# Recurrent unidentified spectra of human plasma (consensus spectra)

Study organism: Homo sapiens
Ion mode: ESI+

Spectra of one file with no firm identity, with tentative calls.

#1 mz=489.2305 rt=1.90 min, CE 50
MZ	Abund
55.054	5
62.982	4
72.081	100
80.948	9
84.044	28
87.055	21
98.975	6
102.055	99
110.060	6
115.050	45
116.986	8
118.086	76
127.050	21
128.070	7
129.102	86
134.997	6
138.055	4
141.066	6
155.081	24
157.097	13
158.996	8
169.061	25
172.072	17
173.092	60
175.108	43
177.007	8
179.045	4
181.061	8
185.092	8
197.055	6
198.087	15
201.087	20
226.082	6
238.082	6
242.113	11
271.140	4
C19H33N6O9+; most likely C19H32N6O9 as [M+H]+. No structure assigned. This scan alone may not settle the call.
Fragment ions: 55.054: C4H7+; 72.081: C4H10N+; 84.044: C4H6NO+; 87.055: C3H7N2O+; 102.055: C4H8NO2+; 110.060: C6H8NO+; 115.050: C4H7N2O2+; 118.086: C5H12NO2+; 127.050: C5H7N2O2+; 128.070: C6H10NO2+; 129.102: C6H13N2O+; 138.055: C7H8NO2+; 141.066: C6H9N2O2+; 155.081: C7H11N2O2+; 157.097: C7H13N2O2+; 169.061: C7H9N2O3+; 172.072: C6H10N3O3+; 173.092: C7H13N2O3+; 175.108: C7H15N2O3+; 179.045: C8H7N2O3+; 181.061: C8H9N2O3+; 185.092: C8H13N2O3+; 197.055: C8H9N2O4+; 198.087: C8H12N3O3+; 201.087: C8H13N2O4+; 226.082: C9H12N3O4+; 238.082: C10H12N3O4+; 242.113: C10H16N3O4+; 271.140: C11H19N4O4+

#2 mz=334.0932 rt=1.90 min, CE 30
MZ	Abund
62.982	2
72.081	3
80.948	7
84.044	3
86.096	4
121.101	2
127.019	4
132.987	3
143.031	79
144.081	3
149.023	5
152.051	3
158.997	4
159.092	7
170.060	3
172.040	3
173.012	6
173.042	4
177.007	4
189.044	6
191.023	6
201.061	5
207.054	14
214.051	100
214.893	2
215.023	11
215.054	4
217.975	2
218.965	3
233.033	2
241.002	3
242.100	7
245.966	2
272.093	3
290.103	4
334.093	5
C11H21NNaO7S+; most likely C11H21NO7S as [M+Na]+. No structure assigned. Likely class: Carboxylic acids and derivatives.
Structure candidates for C11H21NO7S [M+Na]+, most likely first: CSCCC(NC(C=O)C(O)C(O)C(O)CO)C(=O)O (in silico): 0.12; not listed: 0.88
Fragment ions: 143.031: C4H8NaO4+; 149.023: C8H5O3+; 158.997: C2H7O6S+; 173.012: C3H9O6S+; 214.051: C7H13NNaO3S+; 215.023: C5H11O7S+; 242.100: C9H17NNaO5+; 290.103: C10H21NNaO5S+; 334.093: C11H21NNaO7S+ precursor

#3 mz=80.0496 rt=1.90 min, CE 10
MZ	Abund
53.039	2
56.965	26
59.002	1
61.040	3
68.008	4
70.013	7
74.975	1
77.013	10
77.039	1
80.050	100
Composition C5H6N+; not identified further. This scan alone may not settle the call.

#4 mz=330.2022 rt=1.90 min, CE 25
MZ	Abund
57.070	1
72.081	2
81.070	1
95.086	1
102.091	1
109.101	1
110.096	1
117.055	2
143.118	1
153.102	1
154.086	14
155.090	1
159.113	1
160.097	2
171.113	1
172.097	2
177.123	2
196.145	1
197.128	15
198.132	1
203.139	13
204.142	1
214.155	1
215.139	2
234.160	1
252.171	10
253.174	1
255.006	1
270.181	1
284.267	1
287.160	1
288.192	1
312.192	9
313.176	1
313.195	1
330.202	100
Ion formula probably C15H28N3O5+.
Fragment ions: 57.070: C4H9+; 72.081: C4H10N+; 81.070: C6H9+; 95.086: C7H11+; 102.091: C5H12NO+; 109.101: C8H13+; 110.096: C7H12N+; 117.055: C5H9O3+; 143.118: C7H15N2O+; 153.102: C8H13N2O+; 154.086: C8H12NO2+; 159.113: C7H15N2O2+; 160.097: C7H14NO3+; 171.113: C8H15N2O2+; 172.097: C8H14NO3+; 177.123: C7H17N2O3+; 196.145: C10H18N3O+; 197.128: C10H17N2O2+; 203.139: C9H19N2O3+; 214.155: C10H20N3O2+; 215.139: C10H19N2O3+; 234.160: C13H20N3O+; 252.171: C13H22N3O2+; 270.181: C13H24N3O3+; 287.160: C13H23N2O5+; 288.192: C13H26N3O4+; 312.192: C15H26N3O4+; 313.176: C15H25N2O5+; 330.202: C15H28N3O5+ precursor

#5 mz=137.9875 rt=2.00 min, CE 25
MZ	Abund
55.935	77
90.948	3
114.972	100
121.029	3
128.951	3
Likely inorganic or metal-containing ion.

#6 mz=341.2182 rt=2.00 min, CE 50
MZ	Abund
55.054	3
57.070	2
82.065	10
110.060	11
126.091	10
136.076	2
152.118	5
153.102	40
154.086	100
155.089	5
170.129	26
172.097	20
Ion formula probably C16H29N4O4+. This scan alone may not settle the call.
Fragment ions: 82.065: C5H8N+; 110.060: C6H8NO+; 126.091: C7H12NO+; 152.118: C8H14N3+; 153.102: C8H13N2O+; 154.086: C8H12NO2+; 170.129: C8H16N3O+; 172.097: C8H14NO3+

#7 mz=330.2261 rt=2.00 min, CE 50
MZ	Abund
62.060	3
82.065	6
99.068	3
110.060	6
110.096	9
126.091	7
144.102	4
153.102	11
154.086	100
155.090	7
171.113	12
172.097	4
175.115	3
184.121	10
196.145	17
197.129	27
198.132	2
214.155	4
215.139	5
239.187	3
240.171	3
Ion formula probably C17H32NO5+.
Fragment ions: 82.065: C5H8N+; 110.060: C6H8NO+; 110.096: C7H12N+; 126.091: C7H12NO+; 144.102: C7H14NO2+; 154.086: C8H12NO2+; 172.097: C8H14NO3+

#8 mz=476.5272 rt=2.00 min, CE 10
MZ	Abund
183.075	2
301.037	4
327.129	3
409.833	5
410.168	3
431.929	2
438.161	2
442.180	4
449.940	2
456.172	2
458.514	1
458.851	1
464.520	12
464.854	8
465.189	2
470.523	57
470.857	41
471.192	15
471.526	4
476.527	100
Likely inorganic or metal-containing ion.

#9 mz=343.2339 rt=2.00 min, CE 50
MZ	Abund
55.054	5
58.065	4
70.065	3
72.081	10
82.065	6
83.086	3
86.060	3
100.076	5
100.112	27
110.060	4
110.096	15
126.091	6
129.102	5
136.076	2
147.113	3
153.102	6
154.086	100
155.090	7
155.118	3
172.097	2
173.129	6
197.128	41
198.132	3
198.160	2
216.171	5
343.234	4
Ion formula probably C16H31N4O4+.
Fragment ions: 55.054: C4H7+; 72.081: C4H10N+; 82.065: C5H8N+; 100.076: C5H10NO+; 100.112: C6H14N+; 110.096: C7H12N+; 126.091: C7H12NO+; 129.102: C6H13N2O+; 153.102: C8H13N2O+; 154.086: C8H12NO2+; 173.129: C8H17N2O2+; 197.128: C10H17N2O2+; 216.171: C10H22N3O2+; 343.234: C16H31N4O4+ precursor

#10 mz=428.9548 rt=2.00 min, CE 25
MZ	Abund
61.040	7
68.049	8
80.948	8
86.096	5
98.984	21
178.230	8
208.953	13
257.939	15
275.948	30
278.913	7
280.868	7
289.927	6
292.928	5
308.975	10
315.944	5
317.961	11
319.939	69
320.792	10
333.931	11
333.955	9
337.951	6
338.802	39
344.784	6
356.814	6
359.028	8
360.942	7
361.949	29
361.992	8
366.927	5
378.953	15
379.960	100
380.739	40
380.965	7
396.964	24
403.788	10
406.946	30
Likely inorganic or metal-containing ion.

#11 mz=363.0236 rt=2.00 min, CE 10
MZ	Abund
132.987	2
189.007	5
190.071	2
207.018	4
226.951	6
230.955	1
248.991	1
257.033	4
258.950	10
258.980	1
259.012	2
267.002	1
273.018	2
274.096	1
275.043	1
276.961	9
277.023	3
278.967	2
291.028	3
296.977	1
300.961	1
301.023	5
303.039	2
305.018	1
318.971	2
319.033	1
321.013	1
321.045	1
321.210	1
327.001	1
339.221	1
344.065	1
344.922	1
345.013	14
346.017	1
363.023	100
Ion formula probably C15H13ClNaO7+.
Fragment ions: 189.007: C9H7ClNaO+; 207.018: C9H9ClNaO2+; 257.033: C13H11ClNaO2+; 259.012: C12H9ClNaO3+; 267.002: C10H9ClNaO5+; 277.023: C12H11ClNaO4+; 296.977: C10H7ClNaO7+; 301.023: C14H11ClNaO4+; 321.013: C13H11ClNaO6+; 345.013: C15H11ClNaO6+; 363.023: C15H13ClNaO7+ precursor

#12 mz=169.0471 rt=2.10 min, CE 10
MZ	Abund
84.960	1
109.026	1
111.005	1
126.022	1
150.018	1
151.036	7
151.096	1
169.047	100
Ion formula probably C6H10NaO4+.
Fragment ions: 109.026: C4H6NaO2+; 111.005: C3H4NaO3+; 151.036: C6H8NaO3+; 169.047: C6H10NaO4+ precursor

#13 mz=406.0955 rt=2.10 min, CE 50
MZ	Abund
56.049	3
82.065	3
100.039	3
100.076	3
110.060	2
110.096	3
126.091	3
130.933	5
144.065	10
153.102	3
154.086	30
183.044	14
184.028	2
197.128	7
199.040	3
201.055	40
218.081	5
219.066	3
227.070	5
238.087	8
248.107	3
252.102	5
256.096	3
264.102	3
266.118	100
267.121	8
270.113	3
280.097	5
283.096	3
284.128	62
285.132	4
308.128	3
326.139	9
Ion formula probably C19H20NO7S+.
Fragment ions: 144.065: C6H10NO3+; 154.086: C8H12NO2+; 183.044: C12H7O2+; 201.055: C12H9O3+; 218.081: C12H12NO3+; 227.070: C14H11O3+; 238.087: C15H12NO2+; 252.102: C16H14NO2+; 266.118: C17H16NO2+; 280.097: C17H14NO3+; 284.128: C17H18NO3+; 326.139: C19H20NO4+

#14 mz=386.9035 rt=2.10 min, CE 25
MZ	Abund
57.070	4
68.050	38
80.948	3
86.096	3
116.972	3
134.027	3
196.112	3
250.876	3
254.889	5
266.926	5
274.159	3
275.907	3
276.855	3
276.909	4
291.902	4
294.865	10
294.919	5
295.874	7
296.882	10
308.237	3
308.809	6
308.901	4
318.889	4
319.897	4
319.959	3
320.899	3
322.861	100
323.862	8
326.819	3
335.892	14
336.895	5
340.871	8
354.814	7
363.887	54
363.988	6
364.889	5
Likely inorganic or metal-containing ion.

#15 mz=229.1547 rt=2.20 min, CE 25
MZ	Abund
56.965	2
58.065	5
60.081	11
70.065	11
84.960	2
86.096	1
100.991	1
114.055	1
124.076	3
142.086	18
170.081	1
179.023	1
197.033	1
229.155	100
Tentatively Tmap, CC(C(=O)N1CCCC1C(=O)[O-])[N+](C)(C)C (C11H21N2O3, [M]+).
Structure candidates for C11H20N2O3 [M]+, most likely first: Tmap, CC(C(=O)N1CCCC1C(=O)[O-])[N+](C)(C)C: 0.70; not listed: 0.30
Fragment ions: 58.065: C3H8N+; 60.081: C3H10N+; 70.065: C4H8N+; 114.055: C5H8NO2+; 124.076: C7H10NO+; 142.086: C7H12NO2+; 170.081: C8H12NO3+; 229.155: C11H21N2O3+ precursor

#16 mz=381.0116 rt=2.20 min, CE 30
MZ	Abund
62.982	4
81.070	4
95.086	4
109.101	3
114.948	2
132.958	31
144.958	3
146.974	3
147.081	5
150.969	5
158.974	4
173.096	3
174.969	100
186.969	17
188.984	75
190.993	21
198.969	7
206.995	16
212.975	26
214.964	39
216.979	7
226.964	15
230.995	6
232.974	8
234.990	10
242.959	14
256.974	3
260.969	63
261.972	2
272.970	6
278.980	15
Likely inorganic or metal-containing ion.
